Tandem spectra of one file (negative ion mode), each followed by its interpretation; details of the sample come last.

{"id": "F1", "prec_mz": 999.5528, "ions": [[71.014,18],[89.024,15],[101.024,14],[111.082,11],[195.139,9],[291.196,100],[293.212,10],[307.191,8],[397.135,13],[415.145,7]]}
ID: Fragments with one fitting formula: 111.082 C7H11O-, 101.024 C4H5O3-, 89.024 C3H5O3-, 71.014 C3H3O2-. Formula: undetermined. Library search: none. CE 27.5.

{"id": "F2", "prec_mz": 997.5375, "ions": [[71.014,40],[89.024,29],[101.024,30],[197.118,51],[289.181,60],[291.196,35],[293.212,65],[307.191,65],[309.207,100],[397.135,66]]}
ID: Fragments with one fitting formula: 101.024 C4H5O3-, 89.024 C3H5O3-, 71.014 C3H3O2-. Often a marker: 89.024 (lactate); isomers are possible. Formula: undetermined. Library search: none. CE 27.5.

{"id": "F3", "prec_mz": 995.3398, "ions": [[269.045,100,"C15H9O5-"],[373.186,7,"C18H29O8-"],[577.156,30,"C27H29O14-"]]}
ID: Ion formula probably C46H59O24-. (p = 0.88). CE 27.5.

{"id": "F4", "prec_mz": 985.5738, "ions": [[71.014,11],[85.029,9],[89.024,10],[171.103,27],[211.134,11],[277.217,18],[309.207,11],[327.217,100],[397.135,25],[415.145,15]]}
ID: Fragments with one fitting formula: 89.024 C3H5O3-, 85.029 C4H5O2-, 71.014 C3H3O2-. Formula: undetermined. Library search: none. CE 27.5.

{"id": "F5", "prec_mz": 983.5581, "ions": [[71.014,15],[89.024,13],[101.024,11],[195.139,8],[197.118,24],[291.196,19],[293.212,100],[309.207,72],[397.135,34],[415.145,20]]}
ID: Fragments with one fitting formula: 101.024 C4H5O3-, 89.024 C3H5O3-, 71.014 C3H3O2-. Formula: undetermined. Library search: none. CE 27.5.

{"id": "F6", "prec_mz": 977.2561, "ions": [[108.022,65,"C6H4O2-•"],[109.030,15,"C6H5O2-"],[119.050,10,"C8H7O-"],[145.029,27,"C9H5O2-"],[152.011,100,"C7H4O4-•"],[399.093,16,"C17H19O11-"],[417.103,23,"C17H21O12-"],[459.114,12,"C19H23O13-"],[831.220,14,"C35H43O23-"],[977.255,44,"C44H49O25- (precursor)"]]}
ID: Ion formula probably C44H49O25-. (p = 0.86). CE 27.5.

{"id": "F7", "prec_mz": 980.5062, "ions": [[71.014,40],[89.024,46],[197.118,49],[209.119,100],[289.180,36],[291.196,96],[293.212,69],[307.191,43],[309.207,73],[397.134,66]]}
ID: Fragments with one fitting formula: 89.024 C3H5O3-, 71.014 C3H3O2-. Often a marker: 89.024 (lactate); isomers are possible. Formula: undetermined. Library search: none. CE 27.5.

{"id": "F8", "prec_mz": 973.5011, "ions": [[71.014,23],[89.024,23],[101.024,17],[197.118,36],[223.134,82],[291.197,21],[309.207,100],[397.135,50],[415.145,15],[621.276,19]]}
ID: Fragments with one fitting formula: 101.024 C4H5O3-, 89.024 C3H5O3-, 71.014 C3H3O2-. Often a marker: 89.024 (lactate); isomers are possible. Formula: undetermined. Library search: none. CE 27.5.

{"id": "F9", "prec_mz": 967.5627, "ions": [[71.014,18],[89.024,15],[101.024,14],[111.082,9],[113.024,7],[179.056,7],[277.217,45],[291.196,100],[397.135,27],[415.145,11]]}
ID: Fragments with one fitting formula: 113.024 C5H5O3-, 111.082 C7H11O-, 101.024 C4H5O3-, 89.024 C3H5O3-, 71.014 C3H3O2-. Often a marker: 89.024 (lactate); isomers are possible. Formula: undetermined. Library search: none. CE 27.5.

{"id": "F10", "prec_mz": 965.5478, "ions": [[71.014,14,"C3H3O2-"],[89.024,15,"C3H5O3-"],[101.024,10,"C4H5O3-"],[111.082,8,"C7H11O-"],[195.139,11,"C12H19O2-"],[291.196,87,"C18H27O3-"],[293.212,100,"C18H29O3-"],[397.135,34,"C15H25O12-"],[415.146,12,"C15H27O13-"],[689.339,11,"C33H53O15-"]]}
ID: Ion formula probably C51H81O17-. (p = 0.77). CE 27.5.

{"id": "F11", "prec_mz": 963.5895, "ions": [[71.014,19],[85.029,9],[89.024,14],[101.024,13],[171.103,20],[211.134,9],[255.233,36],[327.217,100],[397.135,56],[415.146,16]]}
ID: Fragments with one fitting formula: 171.103 C9H15O3-, 101.024 C4H5O3-, 89.024 C3H5O3-, 85.029 C4H5O2-, 71.014 C3H3O2-. Formula: undetermined. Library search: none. CE 27.5.

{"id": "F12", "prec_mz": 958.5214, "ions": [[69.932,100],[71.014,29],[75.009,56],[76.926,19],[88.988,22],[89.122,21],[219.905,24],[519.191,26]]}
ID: Fragments with one fitting formula: 75.009 C2H3O3-, 71.014 C3H3O2-. Formula: undetermined. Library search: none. CE 27.5.

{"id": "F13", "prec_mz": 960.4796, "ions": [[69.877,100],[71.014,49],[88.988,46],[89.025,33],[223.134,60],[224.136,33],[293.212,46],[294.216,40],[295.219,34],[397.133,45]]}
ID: Fragments with one fitting formula: 89.025 C3H5O3-, 71.014 C3H3O2-. Often a marker: 89.025 (lactate); isomers are possible. Formula: undetermined. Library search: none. CE 27.5.

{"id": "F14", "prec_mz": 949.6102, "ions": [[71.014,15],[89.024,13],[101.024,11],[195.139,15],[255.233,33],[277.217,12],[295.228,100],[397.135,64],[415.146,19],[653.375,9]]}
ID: Fragments with one fitting formula: 101.024 C4H5O3-, 89.024 C3H5O3-, 71.014 C3H3O2-. Formula: undetermined. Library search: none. CE 27.5.

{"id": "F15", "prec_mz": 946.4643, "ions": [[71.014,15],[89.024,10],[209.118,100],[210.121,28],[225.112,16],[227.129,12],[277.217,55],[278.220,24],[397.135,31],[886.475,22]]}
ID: Fragments with one fitting formula: 89.024 C3H5O3-, 71.014 C3H3O2-. Formula: undetermined. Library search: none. CE 27.5.

{"id": "F16", "prec_mz": 949.5017, "ions": [[71.014,18,"C3H3O2-"],[89.024,14,"C3H5O3-"],[101.024,12,"C4H5O3-"],[197.118,24,"C11H17O3-"],[209.118,100,"C12H17O3-"],[227.129,14,"C12H19O4-"],[291.196,18,"C18H27O3-"],[309.207,82,"C18H29O4-"],[397.135,42,"C15H25O12-"],[415.146,14,"C15H27O13-"]]}
ID: Ion formula probably C46H77O20-. (p = 0.63). CE 27.5.

{"id": "F17", "prec_mz": 943.4901, "ions": [[71.014,16,"C3H3O2-"],[99.009,18,"C4H3O3-"],[181.123,18,"C11H17O2-"],[207.103,58,"C12H15O3-"],[225.113,88,"C12H17O4-"],[243.124,31,"C12H19O5-"],[277.217,44,"C18H29O2-"],[605.244,28],[623.255,25,"C27H43O16-"],[883.469,100,"C45H71O17- loss of C2H4O2"]]}
ID: Ion formula probably C47H75O19-. (p = 0.81). CE 27.5.

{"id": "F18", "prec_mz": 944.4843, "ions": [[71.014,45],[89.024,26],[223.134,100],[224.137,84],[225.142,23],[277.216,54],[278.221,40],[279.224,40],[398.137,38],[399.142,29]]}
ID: Fragments with one fitting formula: 89.024 C3H5O3-, 71.014 C3H3O2-. Often a marker: 89.024 (lactate); isomers are possible. Formula: undetermined. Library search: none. CE 27.5.

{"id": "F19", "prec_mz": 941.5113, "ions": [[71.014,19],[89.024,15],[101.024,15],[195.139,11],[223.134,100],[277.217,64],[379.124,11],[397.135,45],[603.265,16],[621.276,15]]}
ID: Fragments with one fitting formula: 101.024 C4H5O3-, 89.024 C3H5O3-, 71.014 C3H3O2-. Often a marker: 89.024 (lactate); isomers are possible. Formula: undetermined. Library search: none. CE 27.5.

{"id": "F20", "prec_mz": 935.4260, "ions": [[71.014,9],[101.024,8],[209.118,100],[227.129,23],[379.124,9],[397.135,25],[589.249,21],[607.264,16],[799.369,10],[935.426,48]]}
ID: Fragments with one fitting formula: 101.024 C4H5O3-, 71.014 C3H3O2-. Formula: undetermined. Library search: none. CE 27.5.

{"id": "F21", "prec_mz": 933.4697, "ions": [[71.014,94,"C3H3O2-"],[96.960,100],[171.103,49,"C9H15O3-"],[201.113,40,"C10H17O4-"],[207.102,36,"C12H15O3-"],[209.118,89,"C12H17O3-"],[225.113,57,"C12H17O4-"],[291.196,37,"C18H27O3-"],[309.207,98,"C18H29O4-"],[397.135,68,"C15H25O12-"]]}
ID: Ion formula probably C45H73O20-. (p = 0.81). CE 27.5.

{"id": "F22", "prec_mz": 921.5059, "ions": [[71.014,15,"C3H3O2-"],[99.009,17,"C4H3O3-"],[181.124,13,"C11H17O2-"],[207.102,39,"C12H15O3-"],[225.113,61,"C12H17O4-"],[243.124,19,"C12H19O5-"],[255.233,51,"C16H31O2-"],[605.244,18,"C27H41O15-"],[861.485,100,"C43H73O17- loss of C2H4O2"],[862.488,12]]}
ID: Ion formula probably C45H77O19-. (p = 0.59). CE 27.5.

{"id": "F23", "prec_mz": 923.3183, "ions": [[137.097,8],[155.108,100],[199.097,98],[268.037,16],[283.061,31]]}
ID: Fragments with one fitting formula: 155.108 C9H15O2-, 137.097 C9H13O-. Formula: undetermined. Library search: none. CE 27.5.

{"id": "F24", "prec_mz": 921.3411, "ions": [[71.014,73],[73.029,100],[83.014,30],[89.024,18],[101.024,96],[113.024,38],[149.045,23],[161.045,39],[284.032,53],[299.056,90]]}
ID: Fragments with one fitting formula: 113.024 C5H5O3-, 101.024 C4H5O3-, 89.024 C3H5O3-, 83.014 C4H3O2-, 73.029 C3H5O2-, 71.014 C3H3O2-. Often a marker: 113.024 (hexuronic acid or hexose fragment), 89.024 (lactate); isomers are possible. Formula: undetermined. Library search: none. CE 27.5.

{"id": "F25", "prec_mz": 919.2514, "ions": [[75.009,7,"C2H3O3-"],[119.050,5,"C8H7O-"],[163.040,6,"C9H7O3-"],[179.056,21,"C6H11O6-"],[284.033,12,"C15H8O6-•"],[285.040,100,"C15H9O6-"],[286.044,5],[325.093,15,"C15H17O8-"],[593.151,88,"C27H29O15-"],[594.154,7]]}
ID: Likely formula C42H48O23 ([M-H]-, ion C42H47O23-). (p = 0.76). CE 27.5.

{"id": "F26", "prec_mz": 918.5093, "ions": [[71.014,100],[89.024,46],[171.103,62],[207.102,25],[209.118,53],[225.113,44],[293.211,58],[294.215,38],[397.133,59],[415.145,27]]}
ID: Fragments with one fitting formula: 171.103 C9H15O3-, 89.024 C3H5O3-, 71.014 C3H3O2-. Often a marker: 89.024 (lactate); isomers are possible. Formula: undetermined. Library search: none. CE 27.5.

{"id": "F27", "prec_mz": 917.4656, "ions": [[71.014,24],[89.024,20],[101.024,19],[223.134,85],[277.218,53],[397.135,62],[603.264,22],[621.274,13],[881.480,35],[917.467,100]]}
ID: Fragments with one fitting formula: 101.024 C4H5O3-, 89.024 C3H5O3-, 71.014 C3H3O2-. Often a marker: 89.024 (lactate); isomers are possible. Formula: undetermined. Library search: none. CE 27.5.

{"id": "F28", "prec_mz": 913.4280, "ions": [[71.014,34,"C3H3O2-"],[85.030,14,"C4H5O2-"],[89.024,16,"C3H5O3-"],[101.024,24,"C4H5O3-"],[113.024,17,"C5H5O3-"],[161.046,12,"C6H9O5-"],[209.118,43,"C12H17O3-"],[331.176,34,"C16H27O7-"],[373.186,100,"C18H29O8-"],[411.108,12]]}
ID: Ion formula probably C41H69O22-. (p = 0.58). CE 27.5.

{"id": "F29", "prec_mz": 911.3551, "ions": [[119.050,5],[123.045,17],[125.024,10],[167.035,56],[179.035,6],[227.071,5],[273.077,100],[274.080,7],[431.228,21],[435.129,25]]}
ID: Fragments with one fitting formula: 125.024 C6H5O3-, 123.045 C7H7O2-. Formula: undetermined. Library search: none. CE 27.5.

{"id": "F30", "prec_mz": 909.3758, "ions": [[71.014,98,"C3H3O2-"],[73.029,85,"C3H5O2-"],[85.029,27,"C4H5O2-"],[89.024,31,"C3H5O3-"],[101.024,100,"C4H5O3-"],[113.024,47,"C5H5O3-"],[161.046,44,"C6H9O5-"],[331.176,28,"C16H27O7-"],[373.186,77,"C18H29O8-"],[491.193,28,"C25H31O10-"]]}
ID: Ion formula probably C44H61O20-. (p = 0.63). CE 27.5.

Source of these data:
Study organism: Robinia pseudoacacia
Mass spectrometer: Q Exactive
Data set: Reference metabolome of Robinia pseudoacacia, several tissues, redundant spectra removed
